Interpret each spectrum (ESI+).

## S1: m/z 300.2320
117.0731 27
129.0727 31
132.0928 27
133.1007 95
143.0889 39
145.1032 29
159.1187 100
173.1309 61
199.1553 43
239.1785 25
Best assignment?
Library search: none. No formula scored well. Observed at 362 s.

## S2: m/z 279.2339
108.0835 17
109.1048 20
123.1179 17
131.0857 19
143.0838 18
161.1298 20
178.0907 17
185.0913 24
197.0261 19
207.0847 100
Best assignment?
Best ion formula, uncertain: C18H31O2+. This scan alone may not settle the call. Much of the strong signal is not assigned to this ion. Observed at 366 s.

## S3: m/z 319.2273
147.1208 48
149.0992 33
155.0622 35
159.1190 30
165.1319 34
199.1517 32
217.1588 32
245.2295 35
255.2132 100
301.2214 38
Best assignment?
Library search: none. Formula candidates: C17H35O3S+ (score 0.43, explains 58%). Precursor loses CH2O2 + H2O to 255.2132. Observed at 367 s.

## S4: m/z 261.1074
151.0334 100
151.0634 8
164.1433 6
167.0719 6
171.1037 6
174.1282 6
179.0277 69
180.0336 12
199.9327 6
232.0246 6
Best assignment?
C14H17N2OS+; most likely C14H16N2OS as [M+H]+. No structure assigned. This scan alone may not settle the call. Observed at 367 s.
Fragment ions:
- 151.0334: C7H7N2S+
- 174.1282: C12H16N+ loss of C2HNOS
- 179.0277: C8H7N2OS+ loss of C6H10

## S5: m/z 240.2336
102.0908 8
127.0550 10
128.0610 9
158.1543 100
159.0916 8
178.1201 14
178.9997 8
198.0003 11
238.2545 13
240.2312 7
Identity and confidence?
Best ion formula, uncertain: C15H30NO+. This scan alone may not settle the call. Observed at 370 s.
Fragment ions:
- 102.0908: C5H12NO+
- 158.1543: C9H20NO+ loss of C6H10
- 240.2312: C15H30NO+ precursor

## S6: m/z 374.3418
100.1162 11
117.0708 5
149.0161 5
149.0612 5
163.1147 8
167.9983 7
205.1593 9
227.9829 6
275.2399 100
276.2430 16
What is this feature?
Best ion formula, uncertain: C25H44NO+. Much of the strong signal is not assigned to this ion. Observed at 375 s.

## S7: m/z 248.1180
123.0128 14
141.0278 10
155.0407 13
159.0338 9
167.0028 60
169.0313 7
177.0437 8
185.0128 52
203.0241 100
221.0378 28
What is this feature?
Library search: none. No formula scored well. Observed at 378 s.

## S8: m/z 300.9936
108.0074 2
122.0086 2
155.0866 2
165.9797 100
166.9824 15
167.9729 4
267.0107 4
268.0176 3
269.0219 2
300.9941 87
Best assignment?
Best ion formula, uncertain: C14H9N2S3+. This scan alone may not settle the call. Observed at 382 s.

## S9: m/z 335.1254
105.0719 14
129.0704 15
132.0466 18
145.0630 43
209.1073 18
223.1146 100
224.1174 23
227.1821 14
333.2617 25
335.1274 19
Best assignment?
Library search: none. No formula scored well. Precursor loses C8H13NO5 to 132.0466. Small ions: 129.0704 C10H9+. Observed at 385 s.

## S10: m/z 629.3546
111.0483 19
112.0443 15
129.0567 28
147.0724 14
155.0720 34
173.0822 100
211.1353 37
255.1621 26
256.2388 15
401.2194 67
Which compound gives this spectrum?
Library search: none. No formula scored well. Observed at 397 s.

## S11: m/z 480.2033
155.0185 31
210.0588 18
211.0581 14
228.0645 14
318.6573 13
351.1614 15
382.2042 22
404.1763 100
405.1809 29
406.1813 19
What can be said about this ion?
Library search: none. Formula candidates: C24H34NO7S+ (score 0.17, explains 87%). Precursor loses C5H7NO3 to 351.1614. Observed at 401 s.

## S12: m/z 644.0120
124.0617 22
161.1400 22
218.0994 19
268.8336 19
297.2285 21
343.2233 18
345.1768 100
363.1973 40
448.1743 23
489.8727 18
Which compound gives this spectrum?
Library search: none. No formula scored well. Small ions: 161.1400 C6H17N4O+. Observed at 402 s.

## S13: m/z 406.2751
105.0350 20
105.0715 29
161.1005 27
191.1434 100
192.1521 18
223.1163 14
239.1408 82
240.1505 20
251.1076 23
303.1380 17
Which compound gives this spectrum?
Best ion formula, uncertain: C27H36NO2+. This scan alone may not settle the call. Observed at 408 s.

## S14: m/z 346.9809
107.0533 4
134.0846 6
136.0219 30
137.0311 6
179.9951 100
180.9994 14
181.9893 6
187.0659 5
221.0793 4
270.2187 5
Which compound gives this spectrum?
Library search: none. Formula candidates: C10H7N2O10S+ (score 0.09, explains 54%). Observed at 419 s.

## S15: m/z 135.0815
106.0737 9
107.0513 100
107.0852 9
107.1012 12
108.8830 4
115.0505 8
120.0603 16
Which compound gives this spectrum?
Best ion formula, uncertain: C9H11O+. This scan alone may not settle the call. Much of the strong signal is not assigned to this ion. Observed at 421 s.

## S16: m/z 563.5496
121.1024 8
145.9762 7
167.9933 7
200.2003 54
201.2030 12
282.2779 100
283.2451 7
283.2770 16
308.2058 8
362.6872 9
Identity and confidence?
Best ion formula, uncertain: C36H71N2O2+. Observed at 431 s.
Fragment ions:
- 121.1024: C9H13+
- 200.2003: C12H26NO+
- 282.2779: C18H36NO+

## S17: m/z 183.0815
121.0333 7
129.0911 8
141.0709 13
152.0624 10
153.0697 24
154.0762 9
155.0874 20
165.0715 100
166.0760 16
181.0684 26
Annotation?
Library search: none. No formula scored well. Precursor loses H2O to 165.0715, CO to 155.0874, C2H2O to 141.0709. Small ions: 141.0709 C11H9+. Observed at 434 s.

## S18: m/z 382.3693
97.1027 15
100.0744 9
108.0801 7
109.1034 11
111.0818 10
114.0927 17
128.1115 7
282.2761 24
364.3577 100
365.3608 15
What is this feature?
Best ion formula, uncertain: C24H48NO2+. Observed at 436 s.
Fragment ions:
- 108.0801: C7H10N+
- 111.0818: C7H11O+
- 364.3577: C24H46NO+ loss of H2O

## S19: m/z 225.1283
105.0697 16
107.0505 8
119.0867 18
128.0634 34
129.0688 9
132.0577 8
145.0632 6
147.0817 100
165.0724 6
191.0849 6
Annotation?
C16H17O+; most likely C16H16O as [M+H]+. No structure assigned. Observed at 448 s.
Fragment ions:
- 105.0697: C8H9+
- 107.0505: C7H7O+
- 119.0867: C9H11+
- 128.0634: C10H8+•
- 147.0817: C10H11O+ loss of C6H6
- 191.0849: C15H11+ loss of CH6O

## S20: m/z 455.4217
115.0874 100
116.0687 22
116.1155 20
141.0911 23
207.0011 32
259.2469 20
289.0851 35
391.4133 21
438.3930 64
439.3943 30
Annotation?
[M+H]+ of C27H54N2O3; a weak lead is 5-amino-2-(docosanoylamino)pentanoic acid, CCCCCCCCCCCCCCCCCCCCCC(=O)NC(CCCN)C(=O)O or something close to it. Observed at 450 s.

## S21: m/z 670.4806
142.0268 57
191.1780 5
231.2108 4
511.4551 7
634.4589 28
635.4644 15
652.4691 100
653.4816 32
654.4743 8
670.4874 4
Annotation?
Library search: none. No formula scored well. Precursor loses H2O to 652.4691, 2 H2O to 634.4589. Observed at 455 s.

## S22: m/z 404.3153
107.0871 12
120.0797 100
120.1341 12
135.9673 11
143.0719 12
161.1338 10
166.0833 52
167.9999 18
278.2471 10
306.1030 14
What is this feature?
Likely Phe-C16:0, CCCCCCCCCCCCCCCC(=O)NC(Cc1ccccc1)C(=O)O or a close isomer (C25H41NO3, [M+H]+). Observed at 461 s.
Candidates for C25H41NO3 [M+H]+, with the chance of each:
- Phe-C16:0, CCCCCCCCCCCCCCCC(=O)NC(Cc1ccccc1)C(=O)O, p=43%
- none of these, p=57%
Fragment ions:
- 120.0797: C8H10N+
- 143.0719: C10H9N+•
- 161.1338: C12H17+
- 278.2471: C18H32NO+

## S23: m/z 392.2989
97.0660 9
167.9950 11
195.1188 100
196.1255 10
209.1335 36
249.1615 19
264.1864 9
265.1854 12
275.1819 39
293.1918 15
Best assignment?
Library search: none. No formula scored well. Small ions: 97.0660 C6H9O+. Observed at 482 s.

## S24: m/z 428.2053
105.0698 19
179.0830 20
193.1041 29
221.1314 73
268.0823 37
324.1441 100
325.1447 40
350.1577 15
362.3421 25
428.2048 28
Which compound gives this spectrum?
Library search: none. No formula scored well. Precursor loses C6H6 to 350.1577. Small ions: 105.0698 C8H9+. Observed at 489 s.

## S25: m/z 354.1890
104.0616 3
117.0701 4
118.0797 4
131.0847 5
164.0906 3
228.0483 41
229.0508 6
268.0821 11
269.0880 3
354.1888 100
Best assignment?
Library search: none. No formula scored well. Small ions: 117.0701 C9H9+. Observed at 494 s.

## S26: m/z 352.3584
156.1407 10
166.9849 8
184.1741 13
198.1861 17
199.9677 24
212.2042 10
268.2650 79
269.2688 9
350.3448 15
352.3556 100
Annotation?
[M+H]+ of C23H45NO; a weak lead is amylamine-C18:1, CCCCCCCCC=CCCCCCCCC(=O)NCCCCC or something close to it. Observed at 501 s.
Candidates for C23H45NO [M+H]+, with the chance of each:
- amylamine-C18:1, CCCCCCCCC=CCCCCCCCC(=O)NCCCCC, p=19%
- none of these, p=81%
Fragment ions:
- 198.1861: C12H24NO+
- 268.2650: C17H34NO+ loss of C6H12
- 352.3556: C23H46NO+ precursor

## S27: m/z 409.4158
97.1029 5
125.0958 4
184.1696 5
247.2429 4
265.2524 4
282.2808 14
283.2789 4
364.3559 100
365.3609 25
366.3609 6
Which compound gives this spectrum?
C26H53N2O+; most likely C26H52N2O as [M+H]+. No structure assigned. Observed at 505 s.
Fragment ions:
- 125.0958: C8H13O+
- 184.1696: C11H22NO+
- 265.2524: C18H33O+
- 282.2808: C18H36NO+
- 364.3559: C24H46NO+ loss of C2H7N

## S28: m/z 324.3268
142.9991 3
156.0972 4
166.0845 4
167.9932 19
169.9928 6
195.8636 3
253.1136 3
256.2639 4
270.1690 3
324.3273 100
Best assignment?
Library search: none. No formula scored well. Precursor loses C5H8 to 256.2639. Observed at 510 s.

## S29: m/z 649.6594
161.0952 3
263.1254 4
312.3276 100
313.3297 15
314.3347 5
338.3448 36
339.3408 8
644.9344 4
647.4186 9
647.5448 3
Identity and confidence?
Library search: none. Formula candidates: C42H85N2O2+ (score 0.29, explains 34%). Observed at 512 s.

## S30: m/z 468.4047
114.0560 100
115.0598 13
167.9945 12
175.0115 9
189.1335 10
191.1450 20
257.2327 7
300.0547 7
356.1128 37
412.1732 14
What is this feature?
Best ion formula, uncertain: C28H54NO4+. Much of the strong signal is not assigned to this ion. Observed at 539 s.

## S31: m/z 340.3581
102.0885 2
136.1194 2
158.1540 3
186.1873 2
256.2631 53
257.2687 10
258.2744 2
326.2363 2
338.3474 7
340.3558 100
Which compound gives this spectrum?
C22H46NO+; most likely C22H45NO as [M+H]+. No structure assigned. This scan alone may not settle the call. Observed at 543 s.
Candidates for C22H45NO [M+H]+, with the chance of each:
- N-hexylhexadecanamide, CCCCCCCCCCCCCCCC(=O)NCCCCCC, p=37%
- none of these, p=63%
Fragment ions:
- 158.1540: C9H20NO+
- 256.2631: C16H34NO+ loss of C6H12
- 340.3558: C22H46NO+ precursor

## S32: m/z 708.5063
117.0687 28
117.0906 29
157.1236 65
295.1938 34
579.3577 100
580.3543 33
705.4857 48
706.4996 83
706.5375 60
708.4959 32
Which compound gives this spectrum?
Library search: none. No formula scored well. Small ions: 157.1236 C9H17O2+. Observed at 546 s.

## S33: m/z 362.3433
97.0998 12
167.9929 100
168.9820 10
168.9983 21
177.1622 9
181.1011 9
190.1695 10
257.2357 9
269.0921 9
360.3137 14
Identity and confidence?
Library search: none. No formula scored well. Observed at 554 s.

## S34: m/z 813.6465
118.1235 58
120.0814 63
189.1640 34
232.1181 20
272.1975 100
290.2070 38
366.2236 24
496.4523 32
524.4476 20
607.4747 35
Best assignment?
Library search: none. No formula scored well. Small ions: 120.0814 C8H10N+, 118.1235 C6H16NO+. Observed at 563 s.

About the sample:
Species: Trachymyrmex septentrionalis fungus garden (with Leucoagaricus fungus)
MS platform: maXis
Setting: North Carolina (colony collection site)
Health: healthy
Extract: dichloromethane-methanol 2:1
Latitude and longitude as deposited: 34.68 N, 78.60 W
Material: fungus garden
Method: UPLC C18 reversed phase, maXis Q-TOF, ESI positive
Dataset: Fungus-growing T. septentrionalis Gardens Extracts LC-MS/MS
Tags: Trachymyrmex septentrionalis
